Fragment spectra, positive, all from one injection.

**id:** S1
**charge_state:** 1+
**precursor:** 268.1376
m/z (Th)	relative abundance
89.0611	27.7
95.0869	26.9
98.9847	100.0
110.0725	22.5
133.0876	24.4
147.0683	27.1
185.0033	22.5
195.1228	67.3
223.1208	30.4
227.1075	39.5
Best ion formula, uncertain: C10H22NO7+. This spectrum alone may not be enough to confirm it. tR 385 s.

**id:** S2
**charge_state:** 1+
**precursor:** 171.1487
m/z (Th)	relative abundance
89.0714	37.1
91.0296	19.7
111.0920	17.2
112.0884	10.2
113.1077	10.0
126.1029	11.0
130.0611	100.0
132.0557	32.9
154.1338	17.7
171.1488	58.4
Best ion formula, uncertain: C9H19N2O+. This scan alone may not settle the call. tR 433 s.

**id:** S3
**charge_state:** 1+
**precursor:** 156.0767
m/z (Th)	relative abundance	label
87.0558	10.3	C3H7N2O+ (loss of C3H3NO)
97.0764	13.6	C5H9N2+ (loss of CHNO2)
98.0968	10.0
110.0715	100.0	C5H8N3+ (loss of CH2O2)
111.0761	6.4
111.0918	10.0
112.0874	9.2	C5H10N3+ (loss of CO2)
114.1028	13.8
138.1023	6.7
140.1198	5.6
[M+H]+ of C6H9N3O2; best candidate, uncertain: histidine, NC(Cc1c[nH]cn1)C(=O)O. (p = 0.54). tR 390 s.
Structure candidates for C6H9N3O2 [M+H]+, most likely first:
histidine, NC(Cc1c[nH]cn1)C(=O)O (54%)
not listed (46%)

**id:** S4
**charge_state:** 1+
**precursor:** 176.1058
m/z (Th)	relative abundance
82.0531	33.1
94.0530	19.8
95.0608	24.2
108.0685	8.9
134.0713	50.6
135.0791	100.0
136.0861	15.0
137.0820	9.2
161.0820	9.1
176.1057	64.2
Low-mass fragments fit 134.0713 C7H8N3+. tR 413 s.

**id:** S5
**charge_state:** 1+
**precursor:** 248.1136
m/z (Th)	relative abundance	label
95.0617	13.3
110.0717	14.6	C5H8N3+
124.0885	41.9
136.0884	11.8
137.0821	60.5	C6H9N4+
161.0821	100.0	C8H9N4+ (loss of C3H5NO2)
179.0927	77.1	C8H11N4O+ (loss of C3H3NO)
202.1117	12.2
207.0904	16.1
220.1227	24.1
Best ion formula, uncertain: C11H14N5O2+. (p = 0.61). tR 391 s.

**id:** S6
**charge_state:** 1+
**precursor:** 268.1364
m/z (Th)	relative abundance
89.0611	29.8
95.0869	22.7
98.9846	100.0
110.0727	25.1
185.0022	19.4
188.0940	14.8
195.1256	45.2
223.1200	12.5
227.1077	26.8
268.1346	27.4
No annotation. tR 414 s.

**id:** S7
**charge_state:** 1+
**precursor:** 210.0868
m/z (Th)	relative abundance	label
97.0764	8.3	C5H9N2+
110.0717	12.4	C5H8N3+
111.0920	8.0	C6H11N2+ (loss of C3HNO3)
122.0713	12.2	C6H8N3+ (loss of C3H4O3)
124.0871	14.6	C6H10N3+ (loss of C3H2O3)
150.0661	33.3	C7H8N3O+ (loss of C2H4O2)
163.0981	8.3
165.1140	10.3
168.0767	100.0	C7H10N3O2+ (loss of C2H2O)
169.0814	8.0
Best ion formula, uncertain: C9H12N3O3+. (p = 0.85). tR 417 s.

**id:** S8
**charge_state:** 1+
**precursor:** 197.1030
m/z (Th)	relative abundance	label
85.0774	32.2
110.0716	100.0	C5H8N3+ (loss of C3H5NO2)
111.0921	35.0	C6H11N2+ (loss of C2H2N2O2)
112.0872	51.2	C5H10N3+ (loss of C3H3NO2)
113.0825	35.8	C4H9N4+ (loss of C4H4O2)
137.0820	44.5	C6H9N4+ (loss of C2H4O2)
138.1027	34.5	C7H12N3+ (loss of CHNO2)
151.0998	98.4
155.0948	47.7
179.0929	58.1	C8H11N4O+ (loss of H2O)
Likely formula C8H12N4O2 ([M+H]+, ion C8H13N4O2+). (p = 0.84). tR 391 s.
Structure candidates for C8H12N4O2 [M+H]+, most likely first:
2-acetamido-3-(1H-imidazol-5-yl)propanamide, CC(=O)NC(Cc1cnc[nH]1)C(N)=O (9%)
N-acetyl-2-amino-3-(1H-imidazol-5-yl)propanamide, CC(=O)NC(=O)C(N)Cc1cnc[nH]1 (6%)
CC(=N)NC(Cc1cnc[nH]1)C(=O)O (in silico) (3%)
not listed (82%)

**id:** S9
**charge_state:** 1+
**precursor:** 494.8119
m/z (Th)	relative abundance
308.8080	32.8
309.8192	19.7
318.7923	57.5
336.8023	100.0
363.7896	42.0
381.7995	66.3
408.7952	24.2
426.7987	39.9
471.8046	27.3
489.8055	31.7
Reads as inorganic or metal-containing ion. (p = 0.80). tR 422 s.

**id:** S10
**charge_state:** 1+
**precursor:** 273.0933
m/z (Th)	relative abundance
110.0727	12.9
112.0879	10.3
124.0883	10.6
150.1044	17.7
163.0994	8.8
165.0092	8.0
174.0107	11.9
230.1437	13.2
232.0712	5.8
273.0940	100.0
Not annotated. tR 425 s.

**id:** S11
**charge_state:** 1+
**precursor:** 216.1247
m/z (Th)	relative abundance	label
110.0716	34.6	C5H8N3+
134.0713	83.0	C7H8N3+ (loss of C4H6N2)
135.0680	35.5
149.0841	33.2
173.0822	36.0	C9H9N4+ (loss of C2H5N)
175.0977	100.0	C9H11N4+ (loss of C2H3N)
176.0952	64.3
176.1071	28.7	C9H12N4+•
177.1030	29.8
216.1244	95.0	C11H14N5+ precursor
Best ion formula, uncertain: C11H14N5+. This spectrum alone may not be enough to confirm it. (p = 0.78). tR 400 s.

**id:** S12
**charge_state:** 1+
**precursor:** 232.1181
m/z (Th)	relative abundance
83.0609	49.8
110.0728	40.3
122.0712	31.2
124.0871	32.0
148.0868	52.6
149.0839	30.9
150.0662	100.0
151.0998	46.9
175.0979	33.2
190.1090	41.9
Losses from the precursor: C2H2O to 190.1090. Low-mass fragments fit 150.0662 C7H8N3O+, 148.0868 C8H10N3+, 124.0871 C6H10N3+, 122.0712 C6H8N3+, 83.0609 C4H7N2+. tR 409 s.

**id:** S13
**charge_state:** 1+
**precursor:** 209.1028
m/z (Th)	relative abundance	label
86.0606	8.7	C4H8NO+
97.0776	8.1
110.0716	11.8	C5H8N3+ (loss of C4H5NO2)
111.0932	7.8
112.0873	8.9	C5H10N3+ (loss of C4H3NO2)
122.0730	10.2
124.0871	9.8	C6H10N3+ (loss of C3H3NO2)
150.0662	34.3	C7H8N3O+ (loss of C2H5NO)
163.0977	16.4	C8H11N4+ (loss of CH2O2)
168.0766	100.0	C7H10N3O2+ (loss of C2H3N)
Best ion formula, uncertain: C9H13N4O2+. (p = 0.88). tR 416 s.

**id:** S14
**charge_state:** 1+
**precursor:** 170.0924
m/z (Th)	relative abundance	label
83.0610	48.4	C4H7N2+ (loss of C3H5NO2)
85.0766	21.8	C4H9N2+ (loss of C3H3NO2)
89.0715	85.6	C3H9N2O+ (loss of C4H3NO)
98.0717	41.4	C4H8N3+ (loss of C3H4O2)
110.0718	21.6	C5H8N3+ (loss of C2H4O2)
111.0919	64.9	C6H11N2+ (loss of CHNO2)
124.0871	100.0	C6H10N3+ (loss of CH2O2)
126.1026	21.8	C6H12N3+ (loss of CO2)
130.0611	94.6	C4H8N3O2+ (loss of C3H4)
154.1358	27.5
Likely formula C7H11N3O2 ([M+H]+, ion C7H12N3O2+). (p = 0.82). tR 410 s.

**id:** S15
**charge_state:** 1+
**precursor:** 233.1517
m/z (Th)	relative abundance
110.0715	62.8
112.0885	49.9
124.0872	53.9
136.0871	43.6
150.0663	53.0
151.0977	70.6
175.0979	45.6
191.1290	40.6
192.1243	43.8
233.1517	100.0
Best ion formula, uncertain: C11H17N6+. Another ion of the same compound would help confirm this. tR 430 s.

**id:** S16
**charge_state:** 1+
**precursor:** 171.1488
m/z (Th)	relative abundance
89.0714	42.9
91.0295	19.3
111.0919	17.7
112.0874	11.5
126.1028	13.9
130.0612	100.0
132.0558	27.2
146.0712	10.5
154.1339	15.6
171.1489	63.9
Best ion formula, uncertain: C9H19N2O+. This scan alone may not settle the call. tR 401 s.

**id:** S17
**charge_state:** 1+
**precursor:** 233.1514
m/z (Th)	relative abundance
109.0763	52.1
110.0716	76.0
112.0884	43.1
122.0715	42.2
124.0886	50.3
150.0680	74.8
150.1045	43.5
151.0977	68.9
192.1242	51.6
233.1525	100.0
Best ion formula, uncertain: C11H17N6+. Another ion of the same compound would help confirm this. tR 410 s.

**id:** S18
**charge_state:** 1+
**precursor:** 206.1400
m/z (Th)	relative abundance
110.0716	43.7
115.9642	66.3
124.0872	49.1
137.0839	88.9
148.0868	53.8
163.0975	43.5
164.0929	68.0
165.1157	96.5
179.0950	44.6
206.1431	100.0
Losses from the precursor: C3H6 to 164.0929. Low-mass fragments fit 148.0868 C8H10N3+, 124.0872 C6H10N3+, 110.0716 C5H8N3+. Possible markers: 110.0716 (histidine immonium). tR 405 s.

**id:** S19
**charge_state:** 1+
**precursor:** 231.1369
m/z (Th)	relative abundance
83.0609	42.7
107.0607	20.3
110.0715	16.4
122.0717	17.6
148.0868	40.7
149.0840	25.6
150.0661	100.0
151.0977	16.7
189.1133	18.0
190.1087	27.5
Low-mass fragments fit 148.0868 C8H10N3+, 122.0717 C6H8N3+, 110.0715 C5H8N3+, 83.0609 C4H7N2+. Possible markers: 110.0715 (histidine immonium). tR 387 s.

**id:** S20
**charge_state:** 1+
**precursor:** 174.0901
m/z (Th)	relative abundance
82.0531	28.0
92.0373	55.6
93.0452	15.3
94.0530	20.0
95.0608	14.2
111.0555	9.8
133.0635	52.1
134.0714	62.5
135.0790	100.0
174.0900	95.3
Low-mass fragments fit 134.0714 C7H8N3+. tR 402 s.

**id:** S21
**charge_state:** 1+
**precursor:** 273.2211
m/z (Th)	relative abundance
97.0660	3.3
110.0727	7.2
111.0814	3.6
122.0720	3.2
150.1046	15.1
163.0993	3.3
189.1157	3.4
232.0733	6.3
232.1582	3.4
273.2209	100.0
Best ion formula, uncertain: C19H29O+. This scan alone may not settle the call. tR 415 s.

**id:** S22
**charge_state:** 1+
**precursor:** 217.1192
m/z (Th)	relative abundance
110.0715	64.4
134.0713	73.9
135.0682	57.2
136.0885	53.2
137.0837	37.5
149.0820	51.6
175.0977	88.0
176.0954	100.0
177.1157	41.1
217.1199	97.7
Best ion formula, uncertain: C10H13N6+. This scan alone may not settle the call. tR 392 s.

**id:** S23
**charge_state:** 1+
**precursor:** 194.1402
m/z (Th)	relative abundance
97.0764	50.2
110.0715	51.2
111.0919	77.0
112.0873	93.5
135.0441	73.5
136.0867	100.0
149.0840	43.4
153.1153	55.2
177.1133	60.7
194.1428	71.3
Ranked ion formulas (unconfirmed): C9H16N5+, score 0.74. Top candidate: [M+H]+ of C9H15N5. Under C9H16N5+: fragment formulas: 136.0867 C7H10N3+, 112.0873 C5H10N3+, 111.0919 C6H11N2+, 110.0715 C5H8N3+, 97.0764 C5H9N2+. Losses from the precursor: NH3 to 177.1133, C2H7N to 149.0840. tR 424 s.

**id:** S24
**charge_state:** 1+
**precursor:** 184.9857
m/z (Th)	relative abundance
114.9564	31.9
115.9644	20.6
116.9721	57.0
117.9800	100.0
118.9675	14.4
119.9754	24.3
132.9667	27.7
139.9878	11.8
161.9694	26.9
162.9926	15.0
Reads as inorganic or metal-containing ion. (p = 0.80). tR 417 s.

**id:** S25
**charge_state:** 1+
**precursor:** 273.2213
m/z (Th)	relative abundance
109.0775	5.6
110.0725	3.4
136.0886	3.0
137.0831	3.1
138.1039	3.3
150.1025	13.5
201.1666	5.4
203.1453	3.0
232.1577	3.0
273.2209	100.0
Best ion formula, uncertain: C19H29O+. This scan alone may not settle the call. tR 386 s.

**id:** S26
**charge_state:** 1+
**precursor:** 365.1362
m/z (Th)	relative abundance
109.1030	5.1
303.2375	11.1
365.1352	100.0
Best ion formula, uncertain: C20H22NaO5+. Another ion of the same compound would help confirm this. tR 429 s.

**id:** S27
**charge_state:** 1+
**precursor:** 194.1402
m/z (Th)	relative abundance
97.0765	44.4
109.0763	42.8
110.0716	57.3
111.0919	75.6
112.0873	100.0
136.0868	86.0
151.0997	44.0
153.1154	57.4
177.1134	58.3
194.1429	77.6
Ranked ion formulas (unconfirmed): C9H16N5+, score 0.83. Top candidate: [M+H]+ of C9H15N5. Under C9H16N5+: fragments: 136.0868 C7H10N3+, 112.0873 C5H10N3+, 111.0919 C6H11N2+, 110.0716 C5H8N3+, 109.0763 C6H9N2+, 97.0765 C5H9N2+. Losses from the precursor: NH3 to 177.1134. tR 396 s.

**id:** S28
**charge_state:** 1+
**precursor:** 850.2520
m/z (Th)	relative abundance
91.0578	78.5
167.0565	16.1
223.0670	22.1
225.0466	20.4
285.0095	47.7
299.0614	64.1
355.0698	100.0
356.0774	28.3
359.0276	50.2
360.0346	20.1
Reads as siloxane background ion. (p = 0.95). tR 410 s.

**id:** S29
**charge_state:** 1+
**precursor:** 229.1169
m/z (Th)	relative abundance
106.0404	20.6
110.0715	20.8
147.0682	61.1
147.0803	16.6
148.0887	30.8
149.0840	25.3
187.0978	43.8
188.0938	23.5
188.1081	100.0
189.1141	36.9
Low-mass fragments fit 110.0715 C5H8N3+, 106.0404 C5H4N3+. Possible markers: 110.0715 (histidine immonium). tR 424 s.

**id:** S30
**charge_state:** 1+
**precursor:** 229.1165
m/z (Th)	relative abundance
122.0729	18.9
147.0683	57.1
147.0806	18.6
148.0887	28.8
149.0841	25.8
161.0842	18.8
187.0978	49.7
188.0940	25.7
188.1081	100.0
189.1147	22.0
No confident match or formula. tR 394 s.

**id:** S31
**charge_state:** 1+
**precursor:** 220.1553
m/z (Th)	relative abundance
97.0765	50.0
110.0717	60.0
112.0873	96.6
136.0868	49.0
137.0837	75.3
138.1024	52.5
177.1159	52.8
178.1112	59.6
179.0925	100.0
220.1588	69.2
Low-mass fragments fit 138.1024 C7H12N3+, 136.0868 C7H10N3+, 112.0873 C5H10N3+, 110.0717 C5H8N3+, 97.0765 C5H9N2+. Possible markers: 110.0717 (histidine immonium). tR 428 s.

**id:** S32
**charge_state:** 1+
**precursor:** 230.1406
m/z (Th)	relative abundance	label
83.0609	23.5	C4H7N2+
107.0606	22.2	C6H7N2+
148.0867	55.7	C8H10N3+ (loss of C4H6N2)
149.0723	27.3
149.0839	28.0
150.0661	42.6
188.1070	32.2	C10H12N4+•
189.1138	44.2	C10H13N4+ (loss of C2H3N)
190.1101	34.2	C9H12N5+ (loss of C3H4)
230.1406	100.0	C12H16N5+ precursor
Best ion formula, uncertain: C12H16N5+. Another ion of the same compound would help confirm this. (p = 0.78). tR 431 s.

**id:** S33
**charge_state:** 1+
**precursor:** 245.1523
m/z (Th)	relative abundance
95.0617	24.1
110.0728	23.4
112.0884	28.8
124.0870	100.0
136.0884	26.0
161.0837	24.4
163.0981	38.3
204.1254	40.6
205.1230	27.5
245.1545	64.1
Best ion formula, uncertain: C16H21O2+. Another ion of the same compound would help confirm this. tR 436 s.

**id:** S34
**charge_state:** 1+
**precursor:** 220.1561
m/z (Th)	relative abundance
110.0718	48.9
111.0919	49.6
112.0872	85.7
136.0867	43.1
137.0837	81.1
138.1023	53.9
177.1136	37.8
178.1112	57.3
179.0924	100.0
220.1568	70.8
Best ion formula, uncertain: C11H18N5+. tR 401 s.

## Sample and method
Organism: Homo sapiens
MS platform: Q Exactive
Study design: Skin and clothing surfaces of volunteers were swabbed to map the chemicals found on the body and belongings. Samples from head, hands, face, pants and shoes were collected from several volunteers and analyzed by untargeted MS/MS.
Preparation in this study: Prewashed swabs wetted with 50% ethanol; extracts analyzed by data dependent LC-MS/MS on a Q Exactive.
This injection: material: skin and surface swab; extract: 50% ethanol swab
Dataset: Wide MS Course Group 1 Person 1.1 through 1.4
